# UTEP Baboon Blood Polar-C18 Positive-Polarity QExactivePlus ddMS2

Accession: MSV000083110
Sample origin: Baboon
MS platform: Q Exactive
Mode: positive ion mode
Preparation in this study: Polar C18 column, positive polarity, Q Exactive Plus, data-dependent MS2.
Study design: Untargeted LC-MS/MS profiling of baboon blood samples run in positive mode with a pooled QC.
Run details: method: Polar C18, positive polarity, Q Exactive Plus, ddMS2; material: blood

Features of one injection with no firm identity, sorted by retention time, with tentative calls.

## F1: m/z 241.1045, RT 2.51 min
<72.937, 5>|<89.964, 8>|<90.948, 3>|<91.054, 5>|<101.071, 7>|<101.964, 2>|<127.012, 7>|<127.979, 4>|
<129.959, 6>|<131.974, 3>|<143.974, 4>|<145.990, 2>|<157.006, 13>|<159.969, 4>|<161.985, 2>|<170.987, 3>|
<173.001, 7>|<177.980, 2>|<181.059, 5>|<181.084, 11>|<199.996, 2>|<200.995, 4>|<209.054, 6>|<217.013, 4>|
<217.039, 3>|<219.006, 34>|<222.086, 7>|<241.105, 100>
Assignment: Losses from the precursor: C2H4O2 to 181.084. Small ions: 101.071 C4H9N2O+, 91.054 C7H7+.

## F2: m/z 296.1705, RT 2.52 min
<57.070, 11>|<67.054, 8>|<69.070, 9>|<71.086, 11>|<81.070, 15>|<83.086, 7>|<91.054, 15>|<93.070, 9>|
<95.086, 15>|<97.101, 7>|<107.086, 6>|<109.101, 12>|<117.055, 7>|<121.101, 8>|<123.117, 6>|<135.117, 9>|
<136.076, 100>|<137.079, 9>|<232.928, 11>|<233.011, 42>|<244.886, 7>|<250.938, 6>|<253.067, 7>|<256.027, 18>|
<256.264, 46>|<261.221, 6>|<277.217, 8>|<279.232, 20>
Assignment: Small ions: 117.055 C5H9O3+, 97.101 C7H13+, 95.086 C7H11+, 93.070 C7H9+, 91.054 C7H7+, 83.086 C6H11+, 81.070 C6H9+, 71.086 C5H11+, 69.070 C5H9+, 67.054 C5H7+, 57.070 C4H9+. Often a marker: 91.054 (benzyl or tropylium); isomers are possible.

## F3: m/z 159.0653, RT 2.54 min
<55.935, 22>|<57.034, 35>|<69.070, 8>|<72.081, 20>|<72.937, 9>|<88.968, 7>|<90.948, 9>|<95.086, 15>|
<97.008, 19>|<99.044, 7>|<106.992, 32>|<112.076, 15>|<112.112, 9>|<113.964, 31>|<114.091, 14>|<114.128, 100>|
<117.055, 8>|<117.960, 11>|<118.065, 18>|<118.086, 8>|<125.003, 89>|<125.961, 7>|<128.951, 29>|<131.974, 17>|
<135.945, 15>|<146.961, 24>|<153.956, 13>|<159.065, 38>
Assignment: Ion formula probably C7H11O4+. This scan alone may not settle the call. Some main peaks are unassigned, so the spectrum may be mixed.

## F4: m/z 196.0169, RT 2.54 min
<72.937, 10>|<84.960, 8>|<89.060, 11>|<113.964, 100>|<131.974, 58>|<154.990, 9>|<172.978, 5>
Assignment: Likely inorganic or metal-containing ion. Confidence 0.80.

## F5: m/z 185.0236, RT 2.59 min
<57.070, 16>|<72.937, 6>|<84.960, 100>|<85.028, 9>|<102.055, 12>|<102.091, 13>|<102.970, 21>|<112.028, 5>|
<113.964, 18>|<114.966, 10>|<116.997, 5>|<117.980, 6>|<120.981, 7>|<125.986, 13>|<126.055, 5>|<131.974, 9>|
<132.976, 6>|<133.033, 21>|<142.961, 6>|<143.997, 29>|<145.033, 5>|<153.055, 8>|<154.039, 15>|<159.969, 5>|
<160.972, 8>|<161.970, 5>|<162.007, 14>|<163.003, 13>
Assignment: Unknown.

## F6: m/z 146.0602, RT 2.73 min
<71.049, 1>|<91.054, 1> = C7H7+ (C2HNO lost)|<99.044, 2>|<118.065, 6> = C8H8N+ (CO lost)|<121.966, 1>|<122.019, 10>|<124.015, 2>|<127.039, 1>|
<128.049, 11> = C9H6N+ (H2O lost)|<129.053, 1>|<146.060, 100> = C9H8NO+ precursor
Assignment: The ion is C9H8NO+. This scan alone may not settle the call. Confidence 0.98.

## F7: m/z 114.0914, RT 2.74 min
<55.018, 1> = C3H3O+ (C3H9N lost)|<59.049, 1> = C3H7O+ (C3H5N lost)|<67.054, 1> = C5H7+ (CH5NO lost)|<68.050, 8> = C4H6N+ (C2H6O lost)|<69.034, 15> = C4H5O+ (C2H7N lost)|<69.070, 8> = C5H9+ (CH3NO lost)|<70.029, 1> = C3H4NO+ (C3H8 lost)|<70.037, 1>|
<70.065, 2> = C4H8N+ (C2H4O lost)|<71.049, 1> = C4H7O+ (C2H5N lost)|<72.045, 1> = C3H6NO+ (C3H6 lost)|<72.081, 1> = C4H10N+ (C2H2O lost)|<72.937, 12>|<73.065, 1> = C4H9O+ (C2H3N lost)|<79.054, 4> = C6H7+ (H2O + NH3 lost)|<86.060, 2> = C4H8NO+ (C2H4 lost)|
<86.071, 4>|<86.096, 1> = C5H12N+ (CO lost)|<87.044, 2>|<90.948, 7>|<91.057, 2>|<96.044, 2>|<96.081, 4> = C6H10N+ (H2O lost)|<97.029, 1>|
<97.065, 2> = C6H9O+ (NH3 lost)|<104.082, 1>|<108.958, 2>|<114.091, 100> = C6H12NO+ precursor
Assignment: Tentatively Caprolactam, OC1=NCCCCC1 (C6H11NO, [M+H]+). Confidence 0.66.
Structure candidates, most likely first: Caprolactam, OC1=NCCCCC1 as [M+H]+ 66%; Aminocaproic acid, NCCCCCC(=O)O as [M+H-H2O]+ 4%; not listed 30%

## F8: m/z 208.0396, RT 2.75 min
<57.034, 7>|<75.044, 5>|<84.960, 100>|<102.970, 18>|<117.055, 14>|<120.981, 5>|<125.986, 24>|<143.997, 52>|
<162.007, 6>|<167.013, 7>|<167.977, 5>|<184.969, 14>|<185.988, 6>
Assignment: Likely inorganic or metal-containing ion. Confidence 0.80.

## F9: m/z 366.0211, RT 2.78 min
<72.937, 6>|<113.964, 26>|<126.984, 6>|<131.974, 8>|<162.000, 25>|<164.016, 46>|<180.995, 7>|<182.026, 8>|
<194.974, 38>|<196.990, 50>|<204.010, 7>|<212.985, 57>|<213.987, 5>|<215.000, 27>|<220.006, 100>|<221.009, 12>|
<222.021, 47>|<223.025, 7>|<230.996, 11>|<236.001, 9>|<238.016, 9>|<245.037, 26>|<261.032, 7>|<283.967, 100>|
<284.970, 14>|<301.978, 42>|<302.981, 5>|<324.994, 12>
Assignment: Reads as iron adduct ion (FeC13H16N3O4S+). Confidence 0.84.

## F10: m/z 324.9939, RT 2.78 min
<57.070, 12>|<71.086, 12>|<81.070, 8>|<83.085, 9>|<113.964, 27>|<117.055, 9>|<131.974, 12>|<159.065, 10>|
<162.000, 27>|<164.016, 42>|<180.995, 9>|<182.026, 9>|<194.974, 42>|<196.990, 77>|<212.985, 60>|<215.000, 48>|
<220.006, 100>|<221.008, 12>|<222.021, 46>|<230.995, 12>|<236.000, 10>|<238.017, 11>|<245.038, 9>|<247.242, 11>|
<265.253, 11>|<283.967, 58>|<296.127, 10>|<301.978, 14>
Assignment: Reads as iron adduct ion (FeC11H13N2O4S+). Confidence 0.58.

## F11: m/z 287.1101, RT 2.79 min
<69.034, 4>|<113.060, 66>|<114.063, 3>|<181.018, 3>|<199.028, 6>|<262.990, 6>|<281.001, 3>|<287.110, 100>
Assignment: Small ions: 113.060 C6H9O2+, 69.034 C4H5O+. Candidate ion formulas, none certain: C17H19O2S+ (35% of fragment height); C11H20NaO7+ (39% of fragment height).

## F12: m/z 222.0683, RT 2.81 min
<85.028, 6>|<142.078, 11> = C11H10+•|<170.073, 9>|<174.985, 5>|<176.981, 11>|<177.047, 53> = C11H10Cl+ (CH3NO lost)|<178.050, 6>|<179.987, 4>|
<198.000, 6>|<199.997, 20>|<204.058, 13> = C12H11ClN+ (H2O lost)|<205.042, 100> = C12H10ClO+ (NH3 lost)|<206.045, 13>|<222.068, 20> = C12H13ClNO+ precursor
Assignment: Likely Dehydronorketamine, NC1(c2ccccc2Cl)CCC=CC1=O (C12H12ClNO, [M+H]+). Confidence 0.73.
Structure candidates for C12H12ClNO [M+H]+, most likely first: Dehydronorketamine, NC1(c2ccccc2Cl)CCC=CC1=O 73%; not listed 27%

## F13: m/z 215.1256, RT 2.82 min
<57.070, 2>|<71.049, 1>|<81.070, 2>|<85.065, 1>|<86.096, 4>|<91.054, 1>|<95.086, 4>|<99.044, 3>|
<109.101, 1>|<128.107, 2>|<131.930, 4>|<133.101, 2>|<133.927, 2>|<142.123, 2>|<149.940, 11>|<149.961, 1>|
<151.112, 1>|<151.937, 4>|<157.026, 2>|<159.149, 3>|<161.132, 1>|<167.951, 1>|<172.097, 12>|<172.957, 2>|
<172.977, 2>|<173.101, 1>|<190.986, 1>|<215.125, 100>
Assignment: Small ions: 172.097 C8H14NO3+, 142.123 C8H16NO+, 86.096 C5H12N+, 57.070 C4H9+. Often a marker: 86.096 (leucine or isoleucine immonium); isomers are possible.

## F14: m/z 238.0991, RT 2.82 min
<57.070, 4> = C4H9+|<59.049, 6> = C3H7O+|<67.054, 6> = C5H7+|<69.070, 3> = C5H9+|<81.070, 5> = C6H9+|<83.085, 4> = C6H11+|<84.960, 5>|<87.044, 3>|
<89.060, 9>|<95.086, 6> = C7H11+|<107.085, 3> = C8H11+|<109.101, 3> = C8H13+|<125.015, 44> = C7H6Cl+ chlorobenzyl|<126.018, 3>|<133.086, 3>|<152.026, 5> = C8H7ClN+ (C5H10O lost)|
<153.091, 3>|<163.031, 8> = C10H8Cl+ (C3H9NO lost)|<177.089, 7>|<179.062, 39> = C11H12Cl+ (C2H5NO lost)|<180.066, 3>|<189.046, 6> = C12H10Cl+ (CH7NO lost)|<198.113, 36>|<207.057, 41> = C12H12ClO+ (CH5N lost)|
<208.060, 5>|<220.089, 48> = C13H15ClN+ (H2O lost)|<221.093, 6>|<238.099, 100> = C13H17ClNO+ precursor
Assignment: Likely Ketamine, CNC1(c2ccccc2Cl)CCCCC1=O (C13H16ClNO, [M+H]+). Confidence 0.82.
Structure candidates for C13H16ClNO [M+H]+, most likely first: Ketamine, CNC1(c2ccccc2Cl)CCCCC1=O 82%; 1-(2-Chloro-N-methylbenzimidoyl)cyclopentanol, CN=C(c1ccccc1Cl)C1(O)CCCC1 5%; 1-(2-chlorophenyl)-2-methyliminocyclohexan-1-ol, CN=C1CCCCC1(O)c1ccccc1Cl 4%; not listed 9%

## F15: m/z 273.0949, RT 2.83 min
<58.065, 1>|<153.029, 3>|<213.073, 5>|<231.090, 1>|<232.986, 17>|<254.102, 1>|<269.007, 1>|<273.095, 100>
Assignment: Ion formula probably C10H18NaO7+. Another ion of the same compound would help confirm this.

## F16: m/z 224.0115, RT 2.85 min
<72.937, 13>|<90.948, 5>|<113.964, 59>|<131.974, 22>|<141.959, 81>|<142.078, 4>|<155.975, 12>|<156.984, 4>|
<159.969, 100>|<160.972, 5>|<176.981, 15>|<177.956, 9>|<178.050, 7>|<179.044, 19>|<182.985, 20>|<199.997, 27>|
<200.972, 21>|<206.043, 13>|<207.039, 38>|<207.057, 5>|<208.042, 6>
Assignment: Likely inorganic or metal-containing ion. Confidence 0.80.

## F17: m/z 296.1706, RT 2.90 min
<57.070, 19> = C4H9+|<67.054, 15> = C5H7+|<69.070, 18> = C5H9+|<71.086, 15> = C5H11+|<81.070, 26> = C6H9+|<83.086, 16> = C6H11+|<84.081, 13>|<89.060, 18> = C4H9O2+|
<95.086, 30> = C7H11+|<97.101, 12> = C7H13+|<107.085, 11> = C8H11+|<109.101, 20> = C8H13+|<121.101, 14> = C9H13+|<133.086, 11> = C6H13O3+|<133.101, 9> = C10H13+|<134.096, 20>|
<135.117, 13> = C10H15+|<146.097, 13>|<148.112, 43>|<149.133, 9> = C11H17+|<162.041, 40> = C5H8NO5+|<192.102, 22> = C11H14NO2+|<200.035, 20>|<232.928, 14>|
<251.140, 12>|<256.264, 100>|<277.217, 12>|<279.232, 37>
Assignment: Ion formula probably C12H26NO7+. This spectrum alone may not be enough to confirm it. Confidence 0.76.

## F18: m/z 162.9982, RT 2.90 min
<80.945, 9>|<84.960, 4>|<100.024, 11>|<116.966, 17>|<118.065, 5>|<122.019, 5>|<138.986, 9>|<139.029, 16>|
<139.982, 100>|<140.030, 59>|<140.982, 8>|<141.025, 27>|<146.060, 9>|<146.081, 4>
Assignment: Likely inorganic or metal-containing ion. Confidence 0.80.

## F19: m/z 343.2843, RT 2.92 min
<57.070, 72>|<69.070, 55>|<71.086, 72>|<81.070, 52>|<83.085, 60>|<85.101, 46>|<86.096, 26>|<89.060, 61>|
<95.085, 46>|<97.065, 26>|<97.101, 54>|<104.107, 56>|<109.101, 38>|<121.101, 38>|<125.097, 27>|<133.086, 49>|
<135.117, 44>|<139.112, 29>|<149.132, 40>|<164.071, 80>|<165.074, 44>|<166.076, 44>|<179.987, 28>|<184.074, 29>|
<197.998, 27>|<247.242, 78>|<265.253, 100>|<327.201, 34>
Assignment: Small ions: 139.112 C9H15O+, 135.117 C10H15+, 133.086 C6H13O3+, 125.097 C8H13O+, 121.101 C9H13+, 109.101 C8H13+, 104.107 C5H14NO+, 97.101 C7H13+, 97.065 C6H9O+, 95.085 C7H11+, 89.060 C4H9O2+, 86.096 C5H12N+, 85.101 C6H13+, 83.085 C6H11+, 81.070 C6H9+, 71.086 C5H11+, 69.070 C5H9+, 57.070 C4H9+. Often a marker: 133.086 (polyethylene glycol unit), 104.107 (choline), 89.060 (polyethylene glycol unit); isomers are possible.
